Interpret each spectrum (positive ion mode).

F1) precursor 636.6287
1. 250.252 11 <C17H32N+>
2. 252.272 3
3. 264.268 28 <C18H34N+>
4. 278.284 1
5. 282.281 4
6. 293.211 44
7. 588.606 2
8. 600.606 9 <C41H78NO+ loss of 2 H2O>
9. 618.618 100 <C41H80NO2+ loss of H2O>
10. 636.626 23 <precursor>
What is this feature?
Ion C41H82NO3+, likely [M+H]+ of C41H81NO3; structure open. A better scan would help confirm this. Confidence 0.77. tR 8.8 min.

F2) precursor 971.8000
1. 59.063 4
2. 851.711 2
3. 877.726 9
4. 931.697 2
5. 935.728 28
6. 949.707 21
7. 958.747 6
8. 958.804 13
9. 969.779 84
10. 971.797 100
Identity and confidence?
Ion formula probably C59H107N2O8+. Another ion of the same compound would help confirm this. tR 7.9 min.

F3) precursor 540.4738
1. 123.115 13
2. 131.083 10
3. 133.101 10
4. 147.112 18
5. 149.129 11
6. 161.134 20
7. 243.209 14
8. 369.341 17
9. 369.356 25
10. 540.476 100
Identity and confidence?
Fragments with one fitting formula: 147.112 C6H15N2O2+, 133.101 C10H13+. Formula: undetermined. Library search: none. tR 8.0 min.

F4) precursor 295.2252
1. 69.070 24 <C5H9+>
2. 71.088 44
3. 79.059 52
4. 117.069 69 <C9H9+ loss of C9H22O3>
5. 121.101 35 <C9H13+ loss of C9H18O3>
6. 133.103 47
7. 135.121 41
8. 151.112 100 <C10H15O+ loss of C8H16O2>
9. 163.107 59
10. 277.215 97 <C18H29O2+ loss of H2O>
Which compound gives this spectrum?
Ion C18H31O3+, likely [M+H]+ of C18H30O3; structure open. Likely class: Fatty Acyls. Confidence 0.71. tR 8.5 min.

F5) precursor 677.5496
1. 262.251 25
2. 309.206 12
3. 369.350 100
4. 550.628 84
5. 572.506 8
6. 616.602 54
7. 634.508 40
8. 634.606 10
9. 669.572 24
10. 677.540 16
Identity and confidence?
Ion formula probably C45H73O4+. Another ion of the same compound would help confirm this. Much of the strong signal is not assigned to this ion. tR 8.3 min.

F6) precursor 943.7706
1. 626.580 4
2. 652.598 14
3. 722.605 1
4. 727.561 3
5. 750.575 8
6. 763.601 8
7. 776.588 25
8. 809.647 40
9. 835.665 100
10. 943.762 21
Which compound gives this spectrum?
Ion formula probably C57H103N2O8+. Another ion of the same compound would help confirm this. Much of the strong signal is not assigned to this ion. tR 8.0 min.

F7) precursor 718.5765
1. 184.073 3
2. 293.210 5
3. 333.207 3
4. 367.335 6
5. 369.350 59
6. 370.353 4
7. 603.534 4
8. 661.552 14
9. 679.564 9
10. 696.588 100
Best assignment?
Ion formula probably C45H77NNaO4+. Another ion of the same compound would help confirm this. tR 8.2 min.

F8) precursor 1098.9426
1. 369.351 100 <C27H45+>
2. 370.355 1
3. 541.462 5
4. 558.487 58
5. 572.500 1
6. 577.456 1
7. 577.516 5
8. 1098.939 26 <precursor>
Which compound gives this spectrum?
Ion C72H124NO6+, likely [2M+NH4]+ of C36H60O3; structure open. Likely class: Steroids and steroid derivatives. Another ion of the same compound would help confirm this. Confidence 0.90. tR 8.0 min.

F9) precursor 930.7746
1. 589.481 3
2. 595.472 10
3. 613.481 2
4. 795.648 2
5. 851.711 3
6. 867.704 3
7. 877.726 100 <C57H97O6+ loss of 2 H2O + NH3>
8. 895.737 12 <C57H99O7+ loss of H2O + NH3>
9. 918.738 4
10. 930.774 19 <precursor>
Annotation?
Ion formula probably C57H104NO8+. tR 7.8 min.

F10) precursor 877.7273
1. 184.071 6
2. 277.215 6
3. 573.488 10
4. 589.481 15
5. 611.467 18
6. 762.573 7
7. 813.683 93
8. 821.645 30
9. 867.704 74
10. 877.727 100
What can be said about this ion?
Ion formula probably C57H97O6+. tR 7.9 min.

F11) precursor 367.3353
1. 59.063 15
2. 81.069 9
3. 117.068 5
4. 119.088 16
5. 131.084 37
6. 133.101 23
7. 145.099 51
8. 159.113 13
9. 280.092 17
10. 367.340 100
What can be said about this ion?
Fragments with one fitting formula: 133.101 C10H13+, 81.069 C6H9+. Formula: undetermined. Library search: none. tR 8.4 min.

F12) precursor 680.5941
1. 147.117 3
2. 161.131 4 <C12H17+>
3. 277.214 6 <C18H29O2+>
4. 295.226 14 <C18H31O3+>
5. 369.351 100 <C27H45+>
6. 477.443 5 <C35H57+>
7. 630.614 12
8. 645.560 3
9. 663.568 50 <C45H75O3+ loss of NH3>
10. 680.587 19
What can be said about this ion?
[M+NH4]+ of C45H74O3; a weak lead is CCCc1oc(CCCCCCCCC(=O)OC2CCC3(C)C(=CCC4C3CCC3(C)C(C(C)CCCC(C)C)CCC43)C2)c(C)c1C or something close to it. Likely class: Steroids and steroid derivatives. Confidence 0.53. tR 8.5 min.
Possible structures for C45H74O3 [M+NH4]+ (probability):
- CCCCCc1oc(CCCCCCC(=O)OC2CCC3(C)C(=CCC4C3CCC3(C)C(C(C)CCCC(C)C)CCC43)C2)c(C)c1C: 14%
- CCCc1oc(CCCCCCCCC(=O)OC2CCC3(C)C(=CCC4C3CCC3(C)C(C(C)CCCC(C)C)CCC43)C2)c(C)c1C: 10%
- something else: 76%

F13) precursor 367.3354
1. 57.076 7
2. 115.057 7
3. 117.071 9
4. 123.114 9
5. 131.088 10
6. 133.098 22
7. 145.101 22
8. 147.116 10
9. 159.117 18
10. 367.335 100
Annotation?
Composition C27H43+; not identified further. May be an in-source fragment. tR 7.9 min.

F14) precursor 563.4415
1. 149.023 96 <C8H5O3+>
2. 167.033 10
3. 191.067 3
4. 195.099 11 <C9H16NaO3+>
5. 209.080 3
6. 259.243 2
7. 279.157 6
8. 369.350 62
9. 391.284 12
10. 563.442 100 <precursor>
Which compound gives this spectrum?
Ion C36H60NaO3+, likely [M+Na]+ of C36H60O3; structure open. Likely class: Steroids and steroid derivatives. Another ion of the same compound would help confirm this. Confidence 0.89. tR 8.0 min.

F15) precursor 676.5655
1. 161.132 2
2. 259.238 2
3. 308.222 16 <C18H30NO3+>
4. 367.335 8 <C27H43+>
5. 369.351 100 <C27H45+>
6. 370.357 3
7. 413.263 2
8. 570.487 18 <C37H64NO3+ loss of C8H10>
9. 646.545 6
10. 676.566 33 <precursor>
Best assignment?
Ion C45H74NO3+, likely [M+H]+ of C45H73NO3; structure open. Confidence 0.75. tR 7.9 min.
Possible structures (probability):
- C=CCCCCCCCCCOc1ccc(C(=O)OC2CCC3(C)C(=CCC4C3CCC3(C)C(C(C)CCCC(C)C)CCC43)C2)cc1 as [M+NH4]+: 7%
- CC(C)CCCC(C)C1CCC2C3CC=C4CC(OC(=O)CCCCCCCCCCCOc5cccc(N)c5)CCC4(C)C3CCC12C as [M+H]+: 7%
- CC(C)CCCC(C)C1CCC2C3CC=C4CC(OC(=O)CCCCCCCCCCCOc5ccc(N)cc5)CCC4(C)C3CCC12C as [M+H]+ (in silico): 5%
- something else: 81%

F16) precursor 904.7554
1. 369.351 5 <C27H45+>
2. 595.471 10
3. 613.479 3
4. 663.453 3
5. 742.630 2
6. 754.600 5
7. 769.632 2
8. 851.710 100 <C55H95O6+ loss of 2 H2O + NH3>
9. 869.717 17 <C55H97O7+ loss of H2O + NH3>
10. 904.755 16 <precursor>
What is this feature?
Ion formula probably C55H102NO8+. tR 7.8 min.

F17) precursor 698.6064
1. 295.226 4 <C18H31O3+>
2. 308.221 12 <C18H30NO3+>
3. 367.335 31 <C27H43+>
4. 369.351 100 <C27H45+>
5. 370.355 4
6. 570.488 11 <C37H64NO3+ loss of C8H16O>
7. 663.568 8 <C45H75O3+ loss of H2O + NH3>
8. 676.567 29
9. 685.553 5
10. 698.605 14 <precursor>
Identity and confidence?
Likely the lipid CE 18:2;O2 (C45H76O4, [M+NH4]+). Confidence 0.88. tR 7.9 min.

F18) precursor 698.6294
1. 295.227 8 <C18H31O3+>
2. 355.284 14 <C21H39O4+>
3. 367.336 9 <C27H43+>
4. 369.352 100 <C27H45+>
5. 370.354 6
6. 439.378 24 <C27H51O4+>
7. 467.409 26 <C29H55O4+>
8. 628.551 36 <C37H74NO6+ loss of C5H10>
9. 645.559 6
10. 663.569 18
Identity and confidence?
Ion formula probably C42H84NO6+. Likely class: Glycerolipids. Confidence 0.79. tR 8.3 min.

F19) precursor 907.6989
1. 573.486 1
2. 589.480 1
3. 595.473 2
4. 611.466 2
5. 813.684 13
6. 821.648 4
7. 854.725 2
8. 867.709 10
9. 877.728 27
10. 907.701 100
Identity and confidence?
Ion formula probably C55H96NaO8+. Another ion of the same compound would help confirm this. tR 7.9 min.

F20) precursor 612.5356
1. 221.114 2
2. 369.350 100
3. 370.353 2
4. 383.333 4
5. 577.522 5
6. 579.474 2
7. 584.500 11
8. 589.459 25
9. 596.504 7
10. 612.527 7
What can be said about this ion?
Tentative formulas, best first: C40H70NO3+ (score 0.52, explains 51%). Assuming C40H70NO3+: main product ions: 596.504 C39H66NO3+, 584.500 C38H66NO3+, 369.350 C27H45+. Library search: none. tR 8.3 min.

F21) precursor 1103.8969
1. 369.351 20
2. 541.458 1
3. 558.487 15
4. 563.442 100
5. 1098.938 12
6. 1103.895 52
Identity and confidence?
Composition C72H120NaO6+; not identified further. Another ion of the same compound would help confirm this. Much of the strong signal is not assigned to this ion. tR 8.0 min.

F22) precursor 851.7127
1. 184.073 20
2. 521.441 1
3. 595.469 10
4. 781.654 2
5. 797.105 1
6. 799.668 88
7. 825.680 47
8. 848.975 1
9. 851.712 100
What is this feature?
Ion formula probably C55H95O6+. tR 7.8 min.

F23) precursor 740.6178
1. 369.352 100 <C27H45+>
2. 370.355 6
3. 371.359 4
4. 419.352 12 <C27H47O3+>
5. 475.414 16 <C31H55O3+>
6. 548.505 12 <C35H66NO3+ loss of C12H16O2>
7. 558.492 7
8. 595.503 3
9. 730.590 26
10. 740.622 38 <precursor>
Annotation?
Ion C47H82NO5+, likely [M+NH4]+ of C47H78O5; structure open. Confidence 0.76. tR 8.2 min.

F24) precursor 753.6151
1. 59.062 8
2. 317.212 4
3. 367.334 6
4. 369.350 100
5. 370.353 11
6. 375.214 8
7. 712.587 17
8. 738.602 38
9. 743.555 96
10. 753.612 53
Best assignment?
Ion formula probably C47H81N2O5+. Another ion of the same compound would help confirm this. tR 7.9 min.

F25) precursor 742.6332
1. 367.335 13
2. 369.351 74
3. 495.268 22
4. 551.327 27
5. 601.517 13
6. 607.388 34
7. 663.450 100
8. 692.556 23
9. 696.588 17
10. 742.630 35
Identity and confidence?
Ion formula probably C47H84NO5+. Much of the strong signal is not assigned to this ion. tR 7.8 min.

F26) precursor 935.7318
1. 589.483 1
2. 595.471 2
3. 799.667 10
4. 825.677 5 <C56H89O4+ loss of CH11NaO4>
5. 851.711 24
6. 865.689 3
7. 883.698 1
8. 900.717 5
9. 935.732 100 <precursor>
What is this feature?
Ion formula probably C57H100NaO8+. tR 7.8 min.

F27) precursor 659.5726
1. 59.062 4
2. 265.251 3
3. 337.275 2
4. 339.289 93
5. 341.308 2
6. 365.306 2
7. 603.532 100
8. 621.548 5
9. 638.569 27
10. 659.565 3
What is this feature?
Tentative formulas, best first: C41H75N2O4+ (score 0.25, explains 73%). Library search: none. tR 8.1 min.

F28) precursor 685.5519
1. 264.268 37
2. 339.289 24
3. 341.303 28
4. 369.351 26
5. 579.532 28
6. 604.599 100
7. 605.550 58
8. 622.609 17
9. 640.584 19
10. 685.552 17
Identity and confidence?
Composition C45H74NaO3+; not identified further. Another ion of the same compound would help confirm this. Much of the strong signal is not assigned to this ion. tR 8.5 min.

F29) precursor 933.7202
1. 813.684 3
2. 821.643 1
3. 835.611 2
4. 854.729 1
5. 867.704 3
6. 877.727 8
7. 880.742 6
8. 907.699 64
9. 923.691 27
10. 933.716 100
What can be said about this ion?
Ion formula probably C57H98NaO8+. Another ion of the same compound would help confirm this. tR 7.9 min.

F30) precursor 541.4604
1. 135.116 6 <C10H15+>
2. 147.115 8
3. 161.131 9 <C12H17+>
4. 162.135 2
5. 175.146 4
6. 215.178 4
7. 243.212 3
8. 257.229 4
9. 369.350 100 <C27H45+ loss of C9H16O3>
10. 370.353 15
Which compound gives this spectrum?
[M+H]+ of C36H60O3; a weak lead is CC(C)CCCC(C)C1CCC2C3CC=C4CC(OC(=O)CCCCCCCC=O)CCC4(C)C3CCC12C or something close to it. Likely class: Steroids and steroid derivatives. Confidence 0.50. tR 8.0 min.
Possible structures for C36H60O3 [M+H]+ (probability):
- CC(C)CCCC(C)C1CCC2C3CC=C4CC(OC(=O)CCCCCCCC=O)CCC4(C)C3CCC12C: 22%
- CC(=O)CCCCCCC(=O)OC1CCC2(C)C(=CCC3C2CCC2(C)C(C(C)CCCC(C)C)CCC32)C1: 22%
- CC(C)CCCC(C)C1CCC2C3CC=C4CC(OC(=O)CCC(=O)CC(C)(C)C)CCC4(C)C3CCC12C: 3%
- something else: 53%

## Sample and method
Organism or sample type: Homo sapiens
Sample: material: plasma
Dataset: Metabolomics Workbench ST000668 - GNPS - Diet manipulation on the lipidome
